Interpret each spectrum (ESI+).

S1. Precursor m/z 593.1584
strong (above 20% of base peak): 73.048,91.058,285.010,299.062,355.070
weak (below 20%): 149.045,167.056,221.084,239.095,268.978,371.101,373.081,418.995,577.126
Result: Reads as siloxane background ion. Confidence 0.95. Retention time: 913 s.

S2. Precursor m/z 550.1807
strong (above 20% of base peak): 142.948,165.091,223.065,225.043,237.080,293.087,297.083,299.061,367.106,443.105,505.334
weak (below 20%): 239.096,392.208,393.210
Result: Not annotated. Retention time: 913 s.

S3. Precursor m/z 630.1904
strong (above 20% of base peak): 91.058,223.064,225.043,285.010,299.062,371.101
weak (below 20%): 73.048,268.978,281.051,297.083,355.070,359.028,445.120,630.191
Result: Reads as siloxane background ion. Confidence 0.95. Retention time: 914 s.

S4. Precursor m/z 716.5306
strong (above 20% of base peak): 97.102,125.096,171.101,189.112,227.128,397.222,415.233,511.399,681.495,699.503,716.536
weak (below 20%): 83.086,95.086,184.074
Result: Ion formula probably C39H74NO10+. Retention time: 914 s.
Assigned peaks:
  83.086 = C6H11+
  95.086 = C7H11+
  97.102 = C7H13+
  125.096 = C8H13O+
  171.101 = C9H15O3+
  189.112 = C9H17O4+
  227.128 = C12H19O4+
  415.233 = C21H35O8+
  681.495 = C39H69O9+ loss of H2O + NH3
  716.536 = precursor

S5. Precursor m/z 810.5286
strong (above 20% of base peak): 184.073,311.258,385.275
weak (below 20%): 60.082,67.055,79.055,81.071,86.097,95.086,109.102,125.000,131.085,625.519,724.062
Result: Probably PS 38:5, C44H76NO10P, as [M+H]+. Confidence 0.83. Retention time: 914 s.
Assigned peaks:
  67.055 = C5H7+
  79.055 = C6H7+
  81.071 = C6H9+
  86.097 = C5H12N+
  95.086 = C7H11+
  125.000 = C2H6O4P+
  311.258 = C19H35O3+
  385.275 = C25H37O3+

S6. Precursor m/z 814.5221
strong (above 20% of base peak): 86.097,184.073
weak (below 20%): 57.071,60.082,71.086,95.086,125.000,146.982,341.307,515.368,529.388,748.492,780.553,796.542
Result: Ion formula probably C43H77NO11P+. Class: Glycerophospholipids. Confidence 0.68. Retention time: 915 s.
Assigned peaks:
  57.071 = C4H9+
  86.097 = C5H12N+
  95.086 = C7H11+
  125.000 = C2H6O4P+
  515.368 = C32H52O3P+

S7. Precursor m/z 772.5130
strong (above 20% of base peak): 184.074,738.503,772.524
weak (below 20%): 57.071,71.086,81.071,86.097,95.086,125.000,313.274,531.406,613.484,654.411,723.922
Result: Likely formula C41H74NO10P ([M+H]+, ion C41H75NO10P+). Class: Glycerophospholipids. Confidence 0.80. Retention time: 916 s.
Assigned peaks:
  57.071 = C4H9+
  71.086 = C5H11+
  81.071 = C6H9+
  86.097 = C5H12N+
  95.086 = C7H11+
  125.000 = C2H6O4P+
  313.274 = C19H37O3+
  531.406 = C33H55O5+
  772.524 = precursor

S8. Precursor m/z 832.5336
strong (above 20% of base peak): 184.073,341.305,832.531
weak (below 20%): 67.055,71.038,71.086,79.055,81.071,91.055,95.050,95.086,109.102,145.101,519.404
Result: By mass alone: 145.101 C11H13+, 109.102 C8H13+, 95.086 C7H11+, 95.050 C6H7O+, 91.055 C7H7+, 81.071 C6H9+, 79.055 C6H7+, 71.086 C5H11+, 67.055 C5H7+. Retention time: 916 s.

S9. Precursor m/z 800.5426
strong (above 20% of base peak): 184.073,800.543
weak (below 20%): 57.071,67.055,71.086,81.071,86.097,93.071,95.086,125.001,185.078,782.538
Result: Likely formula C43H78NO10P ([M+H]+, ion C43H79NO10P+). Class: Glycerophospholipids. Confidence 0.74. Retention time: 917 s.
Assigned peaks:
  57.071 = C4H9+
  67.055 = C5H7+
  81.071 = C6H9+
  86.097 = C5H12N+
  95.086 = C7H11+
  125.001 = C2H6O4P+
  782.538 = C43H77NO9P+ loss of H2O
  800.543 = precursor

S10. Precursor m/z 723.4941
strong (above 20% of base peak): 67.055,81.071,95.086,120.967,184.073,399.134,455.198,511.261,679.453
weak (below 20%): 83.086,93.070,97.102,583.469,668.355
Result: By mass alone: 97.102 C7H13+, 95.086 C7H11+, 93.070 C7H9+, 83.086 C6H11+, 81.071 C6H9+, 67.055 C5H7+. Retention time: 917 s.

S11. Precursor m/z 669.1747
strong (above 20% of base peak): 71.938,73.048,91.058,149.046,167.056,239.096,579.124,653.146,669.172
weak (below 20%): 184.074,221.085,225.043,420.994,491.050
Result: No annotation. Retention time: 917 s.

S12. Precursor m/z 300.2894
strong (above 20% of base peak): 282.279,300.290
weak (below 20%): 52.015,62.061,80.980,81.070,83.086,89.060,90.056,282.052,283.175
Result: A weak lead: SPB 18:1;O2, C18H37NO2, [M+H]+. Confidence 0.60. Retention time: 917 s.
Assigned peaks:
  62.061 = C2H8NO+
  81.070 = C6H9+
  83.086 = C6H11+
  90.056 = C3H8NO2+
  282.279 = C18H36NO+ loss of H2O
  300.290 = precursor

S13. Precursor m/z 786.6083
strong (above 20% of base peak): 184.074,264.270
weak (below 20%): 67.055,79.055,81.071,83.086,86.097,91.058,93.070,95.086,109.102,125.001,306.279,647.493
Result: By mass alone: 109.102 C8H13+, 95.086 C7H11+, 93.070 C7H9+, 86.097 C5H12N+, 83.086 C6H11+, 81.071 C6H9+, 79.055 C6H7+. Retention time: 918 s.

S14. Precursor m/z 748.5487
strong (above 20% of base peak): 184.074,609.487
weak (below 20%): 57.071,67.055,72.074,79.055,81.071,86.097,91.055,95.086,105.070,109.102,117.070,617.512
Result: Likely formula C40H78NO9P ([M+H]+, ion C40H79NO9P+). This scan alone may not settle the call. Confidence 0.72. Retention time: 918 s.
Assigned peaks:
  57.071 = C4H9+
  67.055 = C5H7+
  79.055 = C6H7+
  81.071 = C6H9+
  86.097 = C5H12N+
  91.055 = C7H7+
  95.086 = C7H11+
  105.070 = C8H9+
  109.102 = C8H13+
  117.070 = C9H9+
  609.487 = C33H70O7P+ loss of C7H9NO2

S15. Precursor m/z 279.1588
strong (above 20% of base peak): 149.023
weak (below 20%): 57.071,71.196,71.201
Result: [M+H]+ of C16H22O4; a weak lead is Dibutyl phthalate, CCCCOC(=O)c1ccccc1C(=O)OCCCC or something close to it. Class: Benzene and substituted derivatives. Confidence 0.52. Retention time: 918 s.
Chance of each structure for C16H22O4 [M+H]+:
  Dibutyl phthalate, CCCCOC(=O)c1ccccc1C(=O)OCCCC: 0.41
  Diisobutyl phthalate, CC(C)COC(=O)c1ccccc1C(=O)OCC(C)C: 0.12
  MEHP, CCCCC(CC)COC(=O)c1ccccc1C(=O)O: 0.06
  Octyl hydrogen phthalate, CCCCCCCCOC(=O)c1ccccc1C(=O)O: 0.05
  other: 0.36
Assigned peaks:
  57.071 = C4H9+
  149.023 = C8H5O3+ loss of C8H18O

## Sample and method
Organism or sample type: Mus musculus
Instrument: Q Exactive
Preparation in this study: Mouse whole brain chloroform lipid extract diluted 3x; reverse phase LC, Q Exactive, positive electrospray, MS/MS with inclusion list at several collision energies.
Genotype: wild type
Extract: chloroform lipid extract, 3x diluted
Method: reverse phase LC, Q Exactive, positive mode
Material: whole brain
Dataset: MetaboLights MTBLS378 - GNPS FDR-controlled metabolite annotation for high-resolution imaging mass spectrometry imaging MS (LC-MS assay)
